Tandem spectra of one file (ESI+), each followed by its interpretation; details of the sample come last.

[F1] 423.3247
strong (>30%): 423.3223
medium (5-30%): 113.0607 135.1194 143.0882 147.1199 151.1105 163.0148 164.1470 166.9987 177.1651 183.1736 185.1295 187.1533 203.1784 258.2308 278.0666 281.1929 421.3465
Tentative composition C27H44NaO2+. Another ion of the same compound would help confirm this. RT 515 s.

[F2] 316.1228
strong (>30%): 260.0561 [C13H11ClN3O+ loss of C4H8] 316.1223 [C17H19ClN3O+ precursor]
medium (5-30%): 107.0492 [C7H7O+] 119.0869 154.0160 [C6H5ClN3+] 156.0128 197.0869 238.1162 253.1481 262.0484
weak (<5%): 100.0042 121.0098 121.0993 123.0803 [C8H11O+] 245.0695 272.0861 272.1671 286.0674
[M+H]+ of C17H18ClN3O; best candidate, uncertain: Bumetrizole, Cc1cc(-n2nc3ccc(Cl)cc3n2)c(O)c(C(C)(C)C)c1. Likely class: Azoles. A better scan would help confirm this. RT 495 s.
Chance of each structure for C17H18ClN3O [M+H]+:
  Bumetrizole, Cc1cc(-n2nc3ccc(Cl)cc3n2)c(O)c(C(C)(C)C)c1, p=58%
  none of these, p=42%

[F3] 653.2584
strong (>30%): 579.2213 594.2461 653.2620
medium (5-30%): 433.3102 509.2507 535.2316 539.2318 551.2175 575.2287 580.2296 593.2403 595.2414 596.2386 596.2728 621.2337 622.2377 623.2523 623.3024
Losses from the precursor: CH4O to 621.2337, C2H4O2 to 593.2403. Formula: undetermined. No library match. RT 472 s.

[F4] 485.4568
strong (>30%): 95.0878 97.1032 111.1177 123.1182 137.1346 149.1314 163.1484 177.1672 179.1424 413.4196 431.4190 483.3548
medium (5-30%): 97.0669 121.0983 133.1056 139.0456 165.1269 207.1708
Low-mass fragments fit 163.1484 C12H19+, 111.1177 C8H15+. Formula: undetermined. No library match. RT 499 s.

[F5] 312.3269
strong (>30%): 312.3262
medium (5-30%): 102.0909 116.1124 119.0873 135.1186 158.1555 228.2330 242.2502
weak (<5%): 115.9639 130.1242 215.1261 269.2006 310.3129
Likely formula C20H41NO ([M+H]+, ion C20H42NO+). RT 513 s.

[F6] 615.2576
strong (>30%): 539.2375 [C32H36NaO6+ loss of C2H4O3] 540.2444
medium (5-30%): 537.2256 539.3052 541.2490 612.4086 612.9370 613.4130
weak (<5%): 98.0958 107.0923 182.0872 232.2050 233.1242 234.1516 237.0432 239.0629 612.8588 615.2635
Tentative composition C34H40NaO9+. RT 466 s.
Chance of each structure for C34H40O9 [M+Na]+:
  COc1cc(CC2CC#CC3CCCC34CCC(C4)Oc3cc(cc(O)c3O)C3CC(OC(=O)CO)CC2O3)ccc1O (in silico), p=17%
  none of these, p=83%

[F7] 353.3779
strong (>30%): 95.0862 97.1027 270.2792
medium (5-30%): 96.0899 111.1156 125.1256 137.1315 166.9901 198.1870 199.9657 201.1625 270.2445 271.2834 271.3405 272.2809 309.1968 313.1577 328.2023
Low-mass fragments fit 111.1156 C8H15+, 95.0862 C7H11+. Formula: undetermined. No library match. RT 513 s.

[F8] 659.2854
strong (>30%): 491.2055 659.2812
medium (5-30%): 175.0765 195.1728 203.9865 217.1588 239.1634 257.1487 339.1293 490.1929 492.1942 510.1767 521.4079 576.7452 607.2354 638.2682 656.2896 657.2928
Formula: undetermined. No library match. RT 456 s.

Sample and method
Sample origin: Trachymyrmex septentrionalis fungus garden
MS platform: maXis
Material: fungus garden
Method: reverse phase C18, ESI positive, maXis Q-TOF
Extract: dichloromethane-methanol 2:1
Latitude and longitude as deposited: 35.88 N, 78.76 W
Data set: IIN - Fungus-growing T. septentrionalis Gardens Extracts LC-MS/MS
Tags: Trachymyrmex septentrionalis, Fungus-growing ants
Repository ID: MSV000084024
